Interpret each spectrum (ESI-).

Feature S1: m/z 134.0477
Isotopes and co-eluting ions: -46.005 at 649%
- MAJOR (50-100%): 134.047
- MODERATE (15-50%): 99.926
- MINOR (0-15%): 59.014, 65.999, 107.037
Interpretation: Composition C5H4N5-; not identified further. RT = 206 s CE 40.

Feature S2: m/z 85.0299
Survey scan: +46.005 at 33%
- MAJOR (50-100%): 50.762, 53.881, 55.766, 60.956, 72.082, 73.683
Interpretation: Composition C4H5O2-; not identified further. This ion alone may not settle the call. Much of the strong signal is not assigned to this ion. RT = 201 s CE 40.

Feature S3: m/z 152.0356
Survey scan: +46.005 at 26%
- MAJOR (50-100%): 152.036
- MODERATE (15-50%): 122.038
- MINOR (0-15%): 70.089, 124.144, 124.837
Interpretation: Likely formula C7H7NO3 ([M-H]-, ion C7H6NO3-). RT = 193 s CE 40.

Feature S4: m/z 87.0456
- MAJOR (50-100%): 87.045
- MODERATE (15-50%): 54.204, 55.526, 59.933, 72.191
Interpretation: Ion formula probably C4H7O2-. May be an in-source fragment. The spectrum may be mixed. RT = 205 s CE 40.

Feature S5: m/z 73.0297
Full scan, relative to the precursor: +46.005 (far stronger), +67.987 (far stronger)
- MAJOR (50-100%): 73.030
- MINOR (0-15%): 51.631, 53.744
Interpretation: Ion formula probably C3H5O2-. May be an in-source fragment. RT = 176 s CE 40.

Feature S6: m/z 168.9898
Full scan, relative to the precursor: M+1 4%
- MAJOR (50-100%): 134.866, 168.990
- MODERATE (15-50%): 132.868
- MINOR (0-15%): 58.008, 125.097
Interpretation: Likely inorganic or metal-containing ion. Confidence 0.80. RT = 188 s CE 40.

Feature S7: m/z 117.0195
- MAJOR (50-100%): 73.030 [C3H5O2-], 99.926
- MODERATE (15-50%): 59.014 [C2H3O2-], 117.019 [C4H5O4- (precursor)]
- MINOR (0-15%): 61.928, 87.045, 91.079, 101.022
Interpretation: Composition C4H5O4-; not identified further. This scan alone may not settle the call. Confidence 0.98. The spectrum may be mixed. RT = 190 s CE 40.

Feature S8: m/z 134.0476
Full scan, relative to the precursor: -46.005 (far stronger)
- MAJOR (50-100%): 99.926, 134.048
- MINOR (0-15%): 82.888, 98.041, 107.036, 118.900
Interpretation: Ion formula probably C5H4N5-. Much of the strong signal is not assigned to this ion. RT = 181 s CE 40.

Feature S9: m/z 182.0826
- MAJOR (50-100%): 138.020 [C6H4NO3-]
- MODERATE (15-50%): 108.022 [C6H4O2-•], 136.028
- MINOR (0-15%): 80.027, 96.960, 123.009, 138.093 [C8H12NO-], 139.024, 153.007
Interpretation: Ion formula probably C9H12NO3-. Confidence 0.58. The spectrum may be mixed. RT = 191 s CE 40.

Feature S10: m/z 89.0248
- MAJOR (50-100%): 89.025 [C3H5O3- (precursor)]
- MINOR (0-15%): 71.014 [C3H3O2-], 87.010
Interpretation: Likely formula C3H6O3 ([M-H]-, ion C3H5O3-). This scan alone may not settle the call. Confidence 0.92. RT = 196 s CE 40.
Chance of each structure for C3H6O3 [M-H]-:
  Lactic acid, CC(O)C(=O)O: 30%
  Glyceraldehyde, O=CC(O)CO: 21%
  not listed: 49%

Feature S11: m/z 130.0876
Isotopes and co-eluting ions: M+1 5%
- MAJOR (50-100%): 130.088 [C6H12NO2- (precursor)]
- MINOR (0-15%): 88.041 [C3H6NO2-], 94.008
Interpretation: Composition C6H12NO2-; not identified further. This scan alone may not settle the call. Confidence 0.97. RT = 185 s CE 40.

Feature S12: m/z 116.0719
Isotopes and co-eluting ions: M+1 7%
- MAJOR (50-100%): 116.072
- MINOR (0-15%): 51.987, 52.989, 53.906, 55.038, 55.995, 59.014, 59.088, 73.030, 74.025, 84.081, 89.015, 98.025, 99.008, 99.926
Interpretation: Composition C5H10NO2-; not identified further. This scan alone may not settle the call. RT = 208 s CE 40.

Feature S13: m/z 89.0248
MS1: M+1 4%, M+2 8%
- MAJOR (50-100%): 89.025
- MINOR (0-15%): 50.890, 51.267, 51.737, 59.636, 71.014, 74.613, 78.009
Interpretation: Composition C3H5O3-; not identified further. This scan alone may not settle the call. RT = 185 s CE 40.

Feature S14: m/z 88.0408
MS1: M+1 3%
- MAJOR (50-100%): 88.041 [C3H6NO2- (precursor)]
- MINOR (0-15%): 59.014 [C2H3O2-], 73.933
Interpretation: Ion formula probably C3H6NO2-. This scan alone may not settle the call. Confidence 0.87. RT = 186 s CE 40.
Chance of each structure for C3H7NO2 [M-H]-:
  beta-Alanine, NCCC(=O)O: 22%
  not listed: 78%

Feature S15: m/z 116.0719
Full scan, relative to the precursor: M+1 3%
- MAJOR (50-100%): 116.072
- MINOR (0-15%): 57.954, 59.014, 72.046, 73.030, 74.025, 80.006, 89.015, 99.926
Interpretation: Composition C5H10NO2-; not identified further. RT = 185 s CE 40.

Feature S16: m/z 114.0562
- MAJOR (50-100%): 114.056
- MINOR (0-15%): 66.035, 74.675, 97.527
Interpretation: Composition C5H8NO2-; not identified further. This scan alone may not settle the call. RT = 178 s CE 40.

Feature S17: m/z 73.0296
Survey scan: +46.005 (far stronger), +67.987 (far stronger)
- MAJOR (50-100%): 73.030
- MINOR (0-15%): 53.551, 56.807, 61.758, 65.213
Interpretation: Composition C3H5O2-; not identified further. May be an in-source fragment. RT = 200 s CE 40.

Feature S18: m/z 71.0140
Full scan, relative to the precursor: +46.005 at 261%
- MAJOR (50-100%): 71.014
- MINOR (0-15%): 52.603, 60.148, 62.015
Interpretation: Composition C3H3O2-; not identified further. May be an in-source fragment. RT = 183 s CE 40.

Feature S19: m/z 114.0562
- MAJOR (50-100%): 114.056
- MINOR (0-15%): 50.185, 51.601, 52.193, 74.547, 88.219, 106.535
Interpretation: Composition C5H8NO2-; not identified further. This scan alone may not settle the call. RT = 190 s CE 40.

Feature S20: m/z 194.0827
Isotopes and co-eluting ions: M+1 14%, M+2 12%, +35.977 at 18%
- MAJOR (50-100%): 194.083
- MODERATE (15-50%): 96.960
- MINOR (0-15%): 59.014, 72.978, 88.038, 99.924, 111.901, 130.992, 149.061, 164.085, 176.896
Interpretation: Ion formula probably C10H12NO3-. RT = 187 s CE 40.

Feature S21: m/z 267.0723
- MAJOR (50-100%): 59.014 [C2H3O2-]
- MODERATE (15-50%): 96.960, 223.171
- MINOR (0-15%): 60.017, 79.958, 87.045 [C4H7O2-], 98.956, 179.145, 195.140, 201.769, 207.139, 210.091, 223.135, 223.208, 249.150, 252.090, 267.071 [C9H15O9- (precursor)]
Interpretation: Ion formula probably C9H15O9-. The call may need more than this one scan. Confidence 0.79. The spectrum may be mixed. RT = 195 s CE 40.
Chance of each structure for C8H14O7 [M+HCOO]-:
  CC(=O)OCC1OC(O)C(O)C(O)C1O: 9%
  CC(=O)OC(CO)C(O)C(O)C(O)C=O: 4%
  6-O-Acetylglucose, CC(=O)OCC(O)C(O)C(O)C(O)C=O: 3%
  (2,4,5,6-tetrahydroxy-1-oxohexan-3-yl) acetate, CC(=O)OC(C(O)C=O)C(O)C(O)CO: 3%
  [2,4,5-trihydroxy-6-(hydroxymethyl)oxan-3-yl] acetate, CC(=O)OC1C(O)OC(CO)C(O)C1O: 3%
  not listed: 78%

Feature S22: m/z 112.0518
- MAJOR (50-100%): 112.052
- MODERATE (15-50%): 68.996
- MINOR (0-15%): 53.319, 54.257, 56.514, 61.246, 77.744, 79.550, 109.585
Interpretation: Composition C4H6N3O-; not identified further. This scan alone may not settle the call. RT = 200 s CE 40.

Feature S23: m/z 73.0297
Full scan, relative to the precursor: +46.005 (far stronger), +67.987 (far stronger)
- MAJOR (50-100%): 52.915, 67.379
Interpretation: Composition C3H5O2-; not identified further. May be an in-source fragment. Much of the strong signal is not assigned to this ion. RT = 206 s CE 40.

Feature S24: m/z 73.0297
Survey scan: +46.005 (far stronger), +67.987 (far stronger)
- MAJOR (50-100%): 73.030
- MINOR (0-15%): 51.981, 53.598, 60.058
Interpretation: Composition C3H5O2-; not identified further. May be an in-source fragment. RT = 188 s CE 40.

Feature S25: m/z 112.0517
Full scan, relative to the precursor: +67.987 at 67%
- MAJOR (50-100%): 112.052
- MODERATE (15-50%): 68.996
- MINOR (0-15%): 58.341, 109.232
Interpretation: Composition C4H6N3O-; not identified further. This scan alone may not settle the call. RT = 183 s CE 40.

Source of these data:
Organism or sample type: Mus musculus
Acquired on: Thermo Q Exactive Plus Orbitrap
Treatment: untreated
Material: bone marrow-derived macrophages
Genotype: wild type
Run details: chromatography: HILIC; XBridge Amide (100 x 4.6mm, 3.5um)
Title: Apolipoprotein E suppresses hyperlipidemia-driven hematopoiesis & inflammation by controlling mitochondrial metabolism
